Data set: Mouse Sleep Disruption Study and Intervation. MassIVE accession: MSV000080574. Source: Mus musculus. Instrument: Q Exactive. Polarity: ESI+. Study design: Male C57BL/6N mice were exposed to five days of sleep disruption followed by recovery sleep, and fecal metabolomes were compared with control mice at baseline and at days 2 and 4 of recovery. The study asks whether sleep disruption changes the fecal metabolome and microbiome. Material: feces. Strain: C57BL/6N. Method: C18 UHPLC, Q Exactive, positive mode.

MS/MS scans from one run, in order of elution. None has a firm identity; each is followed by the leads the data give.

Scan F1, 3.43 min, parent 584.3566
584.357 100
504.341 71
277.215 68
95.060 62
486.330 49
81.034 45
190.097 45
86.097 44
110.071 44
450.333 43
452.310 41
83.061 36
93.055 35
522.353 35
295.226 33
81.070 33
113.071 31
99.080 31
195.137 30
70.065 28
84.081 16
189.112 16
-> By mass alone: 113.071 C5H9N2O+, 95.060 C5H7N2+, 93.055 C3H9O3+, 86.097 C5H12N+, 84.081 C5H10N+, 83.061 C4H7N2+, 81.070 C6H9+, 81.034 C5H5O+, 70.065 C4H8N+. Possible markers: 86.097 (leucine or isoleucine immonium), 84.081 (lysine or pipecolate immonium), 70.065 (proline immonium).

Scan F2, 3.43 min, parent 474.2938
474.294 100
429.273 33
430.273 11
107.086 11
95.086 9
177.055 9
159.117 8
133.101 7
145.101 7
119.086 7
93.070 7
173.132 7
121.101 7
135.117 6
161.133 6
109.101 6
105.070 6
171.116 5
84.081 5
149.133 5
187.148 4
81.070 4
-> Losses from the precursor: CH3NO to 429.273. By mass alone: 173.132 C13H17+, 171.116 C13H15+, 161.133 C12H17+, 159.117 C12H15+, 149.133 C11H17+, 145.101 C11H13+, 135.117 C10H15+, 133.101 C10H13+, 121.101 C9H13+, 119.086 C9H11+, 109.101 C8H13+, 107.086 C8H11+, 105.070 C8H9+, 95.086 C7H11+, 93.070 C7H9+, 84.081 C5H10N+, 81.070 C6H9+.

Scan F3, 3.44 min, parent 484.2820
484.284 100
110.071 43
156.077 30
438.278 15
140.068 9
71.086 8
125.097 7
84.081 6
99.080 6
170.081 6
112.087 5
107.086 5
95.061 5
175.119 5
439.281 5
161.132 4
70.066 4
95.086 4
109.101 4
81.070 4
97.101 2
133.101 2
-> Losses from the precursor: CH2O2 to 438.278. By mass alone: 161.132 C12H17+, 133.101 C10H13+, 125.097 C8H13O+, 109.101 C8H13+, 107.086 C8H11+, 97.101 C7H13+, 95.086 C7H11+, 95.061 C5H7N2+, 84.081 C5H10N+, 81.070 C6H9+, 71.086 C5H11+, 70.066 C4H8N+. Possible markers: 84.081 (lysine or pipecolate immonium). Formula candidates: C27H38N3O5+, score 0.43.
